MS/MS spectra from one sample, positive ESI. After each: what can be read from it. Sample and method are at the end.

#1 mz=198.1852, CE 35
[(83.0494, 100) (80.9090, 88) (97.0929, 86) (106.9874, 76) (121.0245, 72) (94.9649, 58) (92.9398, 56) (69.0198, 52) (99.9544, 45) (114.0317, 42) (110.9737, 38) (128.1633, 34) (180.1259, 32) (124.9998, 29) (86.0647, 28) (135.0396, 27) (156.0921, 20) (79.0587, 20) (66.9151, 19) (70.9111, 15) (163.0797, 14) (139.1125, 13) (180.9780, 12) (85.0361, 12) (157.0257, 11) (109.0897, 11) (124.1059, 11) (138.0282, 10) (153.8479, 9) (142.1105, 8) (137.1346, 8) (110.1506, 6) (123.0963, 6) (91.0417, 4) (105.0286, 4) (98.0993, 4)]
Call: Neutral losses: C3H9N to 139.1125. Fragments: 139.1125 C9H15O+, 83.0494 C5H7O+. Ion formula probably C12H24NO+. Much of the strong signal is not assigned to this ion. tR 480 s.

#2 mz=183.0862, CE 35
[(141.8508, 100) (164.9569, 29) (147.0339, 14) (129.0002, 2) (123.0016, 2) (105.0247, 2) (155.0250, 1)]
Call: Ion formula probably C6H15O6+. Much of the strong signal is not assigned to this ion. tR 497 s.

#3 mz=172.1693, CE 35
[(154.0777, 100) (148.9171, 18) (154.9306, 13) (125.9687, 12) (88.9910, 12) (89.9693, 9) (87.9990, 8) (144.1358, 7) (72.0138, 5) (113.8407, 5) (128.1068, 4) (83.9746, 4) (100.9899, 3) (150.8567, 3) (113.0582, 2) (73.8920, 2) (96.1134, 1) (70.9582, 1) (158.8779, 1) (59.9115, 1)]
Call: Ion formula probably C10H22NO+. A better scan would help confirm this. Much of the strong signal is not assigned to this ion. tR 414 s.

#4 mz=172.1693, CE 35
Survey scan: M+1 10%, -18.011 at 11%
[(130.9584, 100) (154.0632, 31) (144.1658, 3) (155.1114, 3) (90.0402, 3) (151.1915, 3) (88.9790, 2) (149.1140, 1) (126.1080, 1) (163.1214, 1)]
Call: Ion formula probably C10H22NO+. Much of the strong signal is not assigned to this ion. tR 350 s.

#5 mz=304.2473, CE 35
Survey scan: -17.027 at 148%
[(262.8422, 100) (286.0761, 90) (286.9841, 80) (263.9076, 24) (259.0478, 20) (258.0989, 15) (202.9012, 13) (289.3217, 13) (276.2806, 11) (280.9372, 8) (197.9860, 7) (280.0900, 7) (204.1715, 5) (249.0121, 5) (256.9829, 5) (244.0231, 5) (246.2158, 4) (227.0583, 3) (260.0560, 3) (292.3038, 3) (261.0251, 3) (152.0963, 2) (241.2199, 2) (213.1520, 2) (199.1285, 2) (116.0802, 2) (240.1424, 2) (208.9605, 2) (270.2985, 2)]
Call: Ion formula probably C16H34NO4+. Another ion of the same compound would help confirm this. Much of the strong signal is not assigned to this ion. tR 484 s.

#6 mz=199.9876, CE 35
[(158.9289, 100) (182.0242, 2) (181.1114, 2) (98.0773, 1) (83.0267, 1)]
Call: Likely inorganic or metal-containing ion. tR 370 s.

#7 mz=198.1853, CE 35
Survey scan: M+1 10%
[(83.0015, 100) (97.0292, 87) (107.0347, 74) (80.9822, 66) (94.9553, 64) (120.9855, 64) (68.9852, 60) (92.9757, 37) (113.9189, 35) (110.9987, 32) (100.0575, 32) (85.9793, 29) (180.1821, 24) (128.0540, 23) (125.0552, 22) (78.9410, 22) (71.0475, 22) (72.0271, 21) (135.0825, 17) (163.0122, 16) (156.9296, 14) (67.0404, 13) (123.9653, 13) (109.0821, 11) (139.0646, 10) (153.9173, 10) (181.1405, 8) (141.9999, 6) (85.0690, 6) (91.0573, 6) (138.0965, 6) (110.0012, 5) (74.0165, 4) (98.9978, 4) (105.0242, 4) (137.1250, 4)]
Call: Ion formula probably C12H24NO+. Much of the strong signal is not assigned to this ion. tR 390 s.

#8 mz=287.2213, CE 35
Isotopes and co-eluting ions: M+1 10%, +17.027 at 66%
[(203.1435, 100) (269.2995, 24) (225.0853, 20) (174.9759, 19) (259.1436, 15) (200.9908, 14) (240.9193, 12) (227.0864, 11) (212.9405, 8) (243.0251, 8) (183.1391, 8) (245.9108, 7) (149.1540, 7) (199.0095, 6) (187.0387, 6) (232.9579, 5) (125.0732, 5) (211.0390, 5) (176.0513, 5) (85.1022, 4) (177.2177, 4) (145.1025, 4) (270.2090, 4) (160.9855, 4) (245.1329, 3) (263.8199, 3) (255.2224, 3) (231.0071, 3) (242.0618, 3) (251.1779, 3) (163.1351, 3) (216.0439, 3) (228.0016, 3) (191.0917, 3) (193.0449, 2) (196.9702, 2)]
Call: Ion formula probably C16H31O4+. Much of the strong signal is not assigned to this ion. tR 478 s.

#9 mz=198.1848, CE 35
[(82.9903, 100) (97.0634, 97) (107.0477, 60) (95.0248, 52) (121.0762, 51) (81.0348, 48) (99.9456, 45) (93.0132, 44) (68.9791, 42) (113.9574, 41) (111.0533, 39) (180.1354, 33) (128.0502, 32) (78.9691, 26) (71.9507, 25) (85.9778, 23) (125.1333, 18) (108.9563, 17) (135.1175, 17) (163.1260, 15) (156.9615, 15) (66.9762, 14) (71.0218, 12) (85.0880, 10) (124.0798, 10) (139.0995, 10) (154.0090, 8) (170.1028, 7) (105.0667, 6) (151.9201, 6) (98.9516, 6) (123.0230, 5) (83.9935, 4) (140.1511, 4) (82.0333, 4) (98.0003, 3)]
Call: Ion formula probably C12H24NO+. Much of the strong signal is not assigned to this ion. tR 337 s.

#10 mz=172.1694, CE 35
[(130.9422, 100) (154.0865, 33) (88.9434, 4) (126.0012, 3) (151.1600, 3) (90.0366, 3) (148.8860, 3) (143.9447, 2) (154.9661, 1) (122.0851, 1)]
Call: Ion formula C10H22NO+; adduct and structure open. Much of the strong signal is not assigned to this ion. tR 388 s.

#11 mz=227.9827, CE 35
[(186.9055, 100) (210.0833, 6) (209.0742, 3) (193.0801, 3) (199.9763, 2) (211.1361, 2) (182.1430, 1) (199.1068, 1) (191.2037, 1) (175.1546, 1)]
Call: Likely inorganic or metal-containing ion. A better scan would help confirm this. tR 319 s.

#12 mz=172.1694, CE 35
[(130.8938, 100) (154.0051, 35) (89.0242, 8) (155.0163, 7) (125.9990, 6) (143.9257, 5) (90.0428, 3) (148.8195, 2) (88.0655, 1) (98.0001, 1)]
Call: Ion formula probably C10H22NO+. Much of the strong signal is not assigned to this ion. tR 474 s.

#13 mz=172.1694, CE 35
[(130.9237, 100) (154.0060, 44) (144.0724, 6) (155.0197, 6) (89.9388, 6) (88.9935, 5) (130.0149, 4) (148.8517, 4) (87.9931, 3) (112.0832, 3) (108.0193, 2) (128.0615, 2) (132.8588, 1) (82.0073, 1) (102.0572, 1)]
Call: Ion formula probably C10H22NO+. Much of the strong signal is not assigned to this ion. tR 506 s.

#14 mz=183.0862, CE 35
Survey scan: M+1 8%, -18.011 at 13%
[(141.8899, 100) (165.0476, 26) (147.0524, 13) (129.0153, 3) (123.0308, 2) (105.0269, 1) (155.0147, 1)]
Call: Ion formula probably C6H15O6+. Much of the strong signal is not assigned to this ion. tR 375 s.

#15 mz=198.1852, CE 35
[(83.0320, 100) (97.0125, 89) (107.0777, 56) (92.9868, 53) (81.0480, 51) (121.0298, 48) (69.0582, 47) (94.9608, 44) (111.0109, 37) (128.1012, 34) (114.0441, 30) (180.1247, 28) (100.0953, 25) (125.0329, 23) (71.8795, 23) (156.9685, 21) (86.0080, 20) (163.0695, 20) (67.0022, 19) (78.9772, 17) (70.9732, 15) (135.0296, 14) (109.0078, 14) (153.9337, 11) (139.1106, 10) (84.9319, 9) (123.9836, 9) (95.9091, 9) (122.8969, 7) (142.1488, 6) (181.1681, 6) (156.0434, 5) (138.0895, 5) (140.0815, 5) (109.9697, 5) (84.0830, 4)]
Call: Ion formula probably C12H24NO+. Much of the strong signal is not assigned to this ion. tR 418 s.

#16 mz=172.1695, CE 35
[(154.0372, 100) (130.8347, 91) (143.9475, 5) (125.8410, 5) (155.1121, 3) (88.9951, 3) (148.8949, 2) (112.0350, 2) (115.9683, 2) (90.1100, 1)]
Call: Ion formula probably C10H22NO+. A better scan would help confirm this. Much of the strong signal is not assigned to this ion. tR 309 s.

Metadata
Listed for the study as a whole: Petroselinum crispum, blank sample
Instrument: LTQ-FT (Thermo Fisher Scientific)
Sample: cultivar: Paramount; organism: Petroselinum crispum; treatment: greenhouse grown, 15N labeled
Data set: LC-MS analysis of parsley
